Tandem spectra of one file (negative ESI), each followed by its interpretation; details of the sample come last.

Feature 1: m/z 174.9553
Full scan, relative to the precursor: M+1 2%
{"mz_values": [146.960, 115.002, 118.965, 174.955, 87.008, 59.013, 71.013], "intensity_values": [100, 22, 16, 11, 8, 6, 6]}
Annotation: Reads as inorganic or metal-containing ion. Eluted at 12.7 min. Energy setting: 30.

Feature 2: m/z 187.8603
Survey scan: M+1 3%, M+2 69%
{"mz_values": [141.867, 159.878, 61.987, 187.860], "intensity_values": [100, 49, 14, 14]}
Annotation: Reads as inorganic or metal-containing ion. Eluted at 12.7 min. Energy setting: 30.

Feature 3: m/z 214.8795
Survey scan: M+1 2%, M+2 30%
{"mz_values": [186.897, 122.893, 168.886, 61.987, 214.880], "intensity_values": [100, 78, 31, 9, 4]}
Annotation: Reads as inorganic or metal-containing ion. Eluted at 12.7 min. Energy setting: 30.

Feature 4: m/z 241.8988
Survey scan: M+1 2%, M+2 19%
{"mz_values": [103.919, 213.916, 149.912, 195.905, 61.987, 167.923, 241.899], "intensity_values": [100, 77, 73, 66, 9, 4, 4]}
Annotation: Reads as inorganic or metal-containing ion. Eluted at 12.7 min. Energy setting: 30.

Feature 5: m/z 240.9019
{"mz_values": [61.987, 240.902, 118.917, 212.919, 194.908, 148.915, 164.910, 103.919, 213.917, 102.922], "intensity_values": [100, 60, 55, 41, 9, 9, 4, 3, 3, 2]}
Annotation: Reads as inorganic or metal-containing ion. Eluted at 12.7 min. Energy setting: 30.

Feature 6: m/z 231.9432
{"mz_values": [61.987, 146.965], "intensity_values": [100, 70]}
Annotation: Probably not a sample metabolite as such: salt cluster ion, N3O9Na2-. Eluted at 12.7 min. Energy setting: 30.

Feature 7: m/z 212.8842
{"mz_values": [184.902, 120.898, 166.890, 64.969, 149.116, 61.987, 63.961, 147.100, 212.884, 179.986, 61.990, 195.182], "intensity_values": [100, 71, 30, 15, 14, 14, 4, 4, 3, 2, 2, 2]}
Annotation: Reads as inorganic or metal-containing ion. Eluted at 12.7 min. Energy setting: 30.

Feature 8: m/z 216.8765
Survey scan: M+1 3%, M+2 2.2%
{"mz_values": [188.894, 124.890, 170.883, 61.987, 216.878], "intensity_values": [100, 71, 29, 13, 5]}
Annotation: Reads as inorganic or metal-containing ion. Eluted at 12.7 min. Energy setting: 30.

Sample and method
Organism: Arabidopsis thaliana
Mass spectrometer: Thermo Q Exactive HF hybrid Orbitrap
Preparation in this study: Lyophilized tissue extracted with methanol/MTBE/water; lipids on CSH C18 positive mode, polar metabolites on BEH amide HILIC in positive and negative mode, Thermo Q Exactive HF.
Material: plant tissue
Method: HILIC amide, negative mode
Project: Arabidopsis Nit1 knockout metabolomics
Accession: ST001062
